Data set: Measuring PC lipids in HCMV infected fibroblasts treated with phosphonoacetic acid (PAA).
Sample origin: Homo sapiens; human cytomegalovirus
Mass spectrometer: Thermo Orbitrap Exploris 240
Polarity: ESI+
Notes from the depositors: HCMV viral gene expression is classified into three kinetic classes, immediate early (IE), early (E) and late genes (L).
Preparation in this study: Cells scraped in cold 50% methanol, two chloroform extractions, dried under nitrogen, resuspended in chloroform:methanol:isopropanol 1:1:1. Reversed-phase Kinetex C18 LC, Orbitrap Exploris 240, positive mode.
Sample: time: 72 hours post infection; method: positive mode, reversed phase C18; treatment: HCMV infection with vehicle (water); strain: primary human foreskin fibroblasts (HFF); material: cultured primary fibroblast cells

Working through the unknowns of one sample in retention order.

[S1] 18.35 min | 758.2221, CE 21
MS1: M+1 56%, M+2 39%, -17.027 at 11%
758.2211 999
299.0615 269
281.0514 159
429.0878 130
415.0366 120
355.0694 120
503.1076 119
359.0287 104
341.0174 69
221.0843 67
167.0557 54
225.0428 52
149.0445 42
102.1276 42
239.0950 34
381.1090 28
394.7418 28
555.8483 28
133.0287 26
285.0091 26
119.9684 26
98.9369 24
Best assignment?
Not annotated.

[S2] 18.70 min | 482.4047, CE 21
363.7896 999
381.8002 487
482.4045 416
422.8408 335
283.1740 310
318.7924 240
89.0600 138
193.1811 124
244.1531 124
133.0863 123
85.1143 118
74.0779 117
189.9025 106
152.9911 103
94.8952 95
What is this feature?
Ion formula probably C25H56NO7+. This spectrum alone may not be enough to confirm it. Some main peaks are unassigned, so the spectrum may be mixed. The spectrum may be mixed.

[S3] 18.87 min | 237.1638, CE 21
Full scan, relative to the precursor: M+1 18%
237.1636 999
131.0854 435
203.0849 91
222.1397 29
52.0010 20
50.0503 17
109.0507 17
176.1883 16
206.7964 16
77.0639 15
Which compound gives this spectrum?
Composition C18H21+; not identified further. A better scan would help confirm this.
Possible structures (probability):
1,1-bis(3,5-dimethylphenyl)ethanol, Cc1cc(C)cc(C(C)(O)c2cc(C)cc(C)c2)c1 as [M+H-H2O]+ 7%
4-[1-(3,4-dimethylphenyl)ethenyl]-1,2-dimethylbenzene, C=C(c1ccc(C)c(C)c1)c1ccc(C)c(C)c1 as [M+H]+ 4%
1-[1-(3,5-dimethylphenyl)ethenyl]-3,5-dimethylbenzene, C=C(c1cc(C)cc(C)c1)c1cc(C)cc(C)c1 as [M+H]+ 4%
1,1-bis(2,5-dimethylphenyl)ethanol, Cc1ccc(C)c(C(C)(O)c2cc(C)ccc2C)c1 as [M+H-H2O]+ 3%
other 82%
Fragment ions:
131.0854 C10H11+ (C8H10 lost)
237.1636 precursor

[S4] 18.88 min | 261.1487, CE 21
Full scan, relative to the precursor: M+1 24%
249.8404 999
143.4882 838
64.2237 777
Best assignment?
Ion formula probably C16H21O3+. A better scan would help confirm this.

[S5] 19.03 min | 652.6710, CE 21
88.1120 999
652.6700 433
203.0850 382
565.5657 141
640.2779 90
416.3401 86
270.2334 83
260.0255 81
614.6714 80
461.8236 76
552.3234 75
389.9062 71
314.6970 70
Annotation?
Tentative formulas, best first: C41H86N3O2+, score 0.34.

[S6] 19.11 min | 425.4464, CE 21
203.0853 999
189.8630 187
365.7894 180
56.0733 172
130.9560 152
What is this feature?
Tentative formulas, best first: C27H57N2O+, score 0.22.

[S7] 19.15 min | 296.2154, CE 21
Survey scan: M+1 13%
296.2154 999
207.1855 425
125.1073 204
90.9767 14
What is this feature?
Tentative formulas, best first: C16H30N3S+, score 0.81. The first would be C16H29N3S as [M+H]+. Assuming C16H30N3S+: fragments: 207.1855 C13H23N2+, 125.1073 C7H13N2+.

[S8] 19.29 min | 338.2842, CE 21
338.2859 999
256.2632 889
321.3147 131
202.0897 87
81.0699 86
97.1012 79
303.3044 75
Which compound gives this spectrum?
No confident match or formula. The spectrum may be mixed.
